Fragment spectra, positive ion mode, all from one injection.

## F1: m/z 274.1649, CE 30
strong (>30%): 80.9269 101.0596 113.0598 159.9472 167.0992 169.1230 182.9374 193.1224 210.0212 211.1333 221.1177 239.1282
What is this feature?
Mass differences fit H2O + NH3 to 239.1282. Ion formula C13H24NO5+; adduct and structure open. This scan alone may not settle the call. Observed at 29.0 min.

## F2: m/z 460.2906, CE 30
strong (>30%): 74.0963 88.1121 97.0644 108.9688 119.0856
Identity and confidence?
Best ion formula, uncertain: C23H42NO8+. This scan alone may not settle the call. The spectrum may be mixed. Observed at 28.9 min.

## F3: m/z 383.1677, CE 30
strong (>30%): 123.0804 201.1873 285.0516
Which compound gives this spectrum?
Best ion formula, uncertain: C17H28NaO8+. Another ion of the same compound would help confirm this. The spectrum may be mixed. Observed at 28.9 min.

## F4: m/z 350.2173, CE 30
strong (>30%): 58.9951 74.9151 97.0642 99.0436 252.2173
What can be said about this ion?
Best ion formula, uncertain: C16H32NO7+. This scan alone may not settle the call. Observed at 29.0 min.

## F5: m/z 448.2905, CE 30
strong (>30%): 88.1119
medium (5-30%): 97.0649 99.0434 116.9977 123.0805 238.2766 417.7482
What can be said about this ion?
Best ion formula, uncertain: C22H42NO8+. Observed at 29.0 min.

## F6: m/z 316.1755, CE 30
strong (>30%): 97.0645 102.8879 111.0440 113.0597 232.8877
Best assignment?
Ion formula C15H26NO6+; adduct and structure open. This scan alone may not settle the call. The spectrum may be mixed. Observed at 29.0 min.

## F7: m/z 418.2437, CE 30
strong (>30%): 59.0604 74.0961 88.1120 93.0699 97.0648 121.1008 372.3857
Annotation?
Best ion formula, uncertain: C20H36NO8+. Another ion of the same compound would help confirm this. The spectrum may be mixed. Observed at 28.9 min.

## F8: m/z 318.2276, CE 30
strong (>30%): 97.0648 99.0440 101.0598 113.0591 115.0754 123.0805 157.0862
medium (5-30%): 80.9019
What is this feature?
Best ion formula, uncertain: C16H32NO5+. The spectrum may be mixed. Observed at 28.9 min.

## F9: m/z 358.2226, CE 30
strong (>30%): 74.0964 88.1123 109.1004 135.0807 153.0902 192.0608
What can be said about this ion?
Best ion formula, uncertain: C18H32NO6+. This scan alone may not settle the call. The spectrum may be mixed. Observed at 28.9 min.

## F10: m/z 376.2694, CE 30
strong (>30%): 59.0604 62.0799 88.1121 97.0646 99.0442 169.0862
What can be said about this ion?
Best ion formula, uncertain: C19H38NO6+. This scan alone may not settle the call. The spectrum may be mixed. Observed at 28.9 min.

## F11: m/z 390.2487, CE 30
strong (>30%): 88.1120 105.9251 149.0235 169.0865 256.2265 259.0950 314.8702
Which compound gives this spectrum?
Best ion formula, uncertain: C19H36NO7+. This scan alone may not settle the call. Observed at 29.0 min.

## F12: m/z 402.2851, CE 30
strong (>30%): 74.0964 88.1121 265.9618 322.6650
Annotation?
Best ion formula, uncertain: C21H40NO6+. The spectrum may be mixed. Observed at 28.9 min.

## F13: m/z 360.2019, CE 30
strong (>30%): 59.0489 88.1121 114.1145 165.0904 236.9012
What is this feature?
Best ion formula, uncertain: C17H30NO7+. This scan alone may not settle the call. The spectrum may be mixed. Observed at 28.9 min.

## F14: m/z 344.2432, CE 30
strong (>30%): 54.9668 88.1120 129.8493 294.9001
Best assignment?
Best ion formula, uncertain: C18H34NO5+. This scan alone may not settle the call. Much of the strong signal is not assigned to this ion. The spectrum may be mixed. Observed at 28.9 min.

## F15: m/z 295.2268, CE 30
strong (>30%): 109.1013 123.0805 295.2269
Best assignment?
Best ion formula, uncertain: C18H31O3+. Another ion of the same compound would help confirm this. The spectrum may be mixed. Observed at 28.9 min.

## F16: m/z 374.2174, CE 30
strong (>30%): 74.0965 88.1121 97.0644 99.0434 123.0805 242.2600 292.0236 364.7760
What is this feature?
Best ion formula, uncertain: C18H32NO7+. This scan alone may not settle the call. The spectrum may be mixed. Observed at 28.9 min.

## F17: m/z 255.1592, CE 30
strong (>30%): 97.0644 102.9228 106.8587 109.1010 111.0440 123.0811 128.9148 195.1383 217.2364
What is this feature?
Mass differences fit C2H4O2 to 195.1383, C6H10O4 to 109.1010. Best ion formula, uncertain: C14H23O4+. This scan alone may not settle the call. The spectrum may be mixed. Observed at 28.9 min.

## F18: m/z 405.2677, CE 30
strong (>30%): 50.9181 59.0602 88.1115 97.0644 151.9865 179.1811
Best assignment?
Best ion formula, uncertain: C20H38NO7+. The selected precursor is its M+1 isotope peak. The spectrum may be mixed. Observed at 28.9 min.

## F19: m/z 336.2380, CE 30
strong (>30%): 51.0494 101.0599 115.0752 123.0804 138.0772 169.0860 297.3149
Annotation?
Best ion formula, uncertain: C16H34NO6+. This scan alone may not settle the call. The spectrum may be mixed. Observed at 28.9 min.

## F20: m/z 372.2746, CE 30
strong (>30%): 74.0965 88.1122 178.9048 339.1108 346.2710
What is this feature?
Best ion formula, uncertain: C20H38NO5+. The spectrum may be mixed. Observed at 28.9 min.

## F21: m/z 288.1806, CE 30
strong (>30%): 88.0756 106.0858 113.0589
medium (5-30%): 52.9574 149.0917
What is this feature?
Ion formula C14H26NO5+; adduct and structure open. This scan alone may not settle the call. Observed at 28.9 min.

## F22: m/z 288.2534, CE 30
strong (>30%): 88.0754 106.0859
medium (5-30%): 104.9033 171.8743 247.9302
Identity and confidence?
Ion C16H34NO3+, likely [M+H]+ of C16H33NO3; structure open. The spectrum may be mixed. Observed at 28.9 min.
Chance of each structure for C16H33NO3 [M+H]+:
  32% Lauryl diethanolamide, CCCCCCCCCCCC(=O)N(CCO)CCO
  68% not listed

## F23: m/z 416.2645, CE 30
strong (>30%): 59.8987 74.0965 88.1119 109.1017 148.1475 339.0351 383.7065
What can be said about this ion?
Best ion formula, uncertain: C21H38NO7+. Another ion of the same compound would help confirm this. The spectrum may be mixed. Observed at 28.9 min.

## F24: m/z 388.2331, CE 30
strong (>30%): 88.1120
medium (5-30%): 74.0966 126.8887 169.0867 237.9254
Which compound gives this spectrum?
Best ion formula, uncertain: C19H34NO7+. This scan alone may not settle the call. The spectrum may be mixed. Observed at 28.9 min.

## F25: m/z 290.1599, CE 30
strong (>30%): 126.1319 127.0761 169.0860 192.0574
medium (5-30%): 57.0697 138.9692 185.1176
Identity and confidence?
Ion C13H24NO6+, likely [M+NH4]+ of C13H20O6; structure open. This scan alone may not settle the call. The spectrum may be mixed. Observed at 28.9 min.

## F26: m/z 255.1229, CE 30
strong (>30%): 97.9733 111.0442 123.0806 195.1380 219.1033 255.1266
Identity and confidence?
Mass differences fit C5H8O4 to 123.0806. Best ion formula, uncertain: C13H19O5+. This scan alone may not settle the call. The spectrum may be mixed. Observed at 29.0 min.

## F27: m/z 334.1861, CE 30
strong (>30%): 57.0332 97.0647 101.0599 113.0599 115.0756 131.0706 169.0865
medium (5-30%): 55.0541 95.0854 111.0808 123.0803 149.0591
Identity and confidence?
Ion C15H28NO7+, likely [M+NH4]+ of C15H24O7; structure open. The spectrum may be mixed. Observed at 29.0 min.

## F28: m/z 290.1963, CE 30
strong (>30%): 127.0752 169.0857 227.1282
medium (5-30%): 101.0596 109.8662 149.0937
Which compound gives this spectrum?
Ion C14H28NO5+, likely [M+NH4]+ of C14H24O5; structure open. Much of the strong signal is not assigned to this ion. The spectrum may be mixed. Observed at 28.9 min.

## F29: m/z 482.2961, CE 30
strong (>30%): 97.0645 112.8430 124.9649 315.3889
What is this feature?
Best ion formula, uncertain: C22H44NO10+. Another ion of the same compound would help confirm this. Much of the strong signal is not assigned to this ion. Observed at 28.9 min.

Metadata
Organism: Caenorhabditis elegans
Acquired on: Thermo Orbitrap ID-X Tribrid
This injection: genotype: osm-8(dr170) ptr-23(dr180) double mutant; medium: NGM plates with OP50, 51 mM NaCl; material: whole worms (day 1 adults); method: positive mode lipidomics, C18; time: day 1 adult; chromatography: Reversed phase; Thermo Accucore Vanquish C18+ UHPLC (100 x 2.1mm, 1.5um)
Dataset: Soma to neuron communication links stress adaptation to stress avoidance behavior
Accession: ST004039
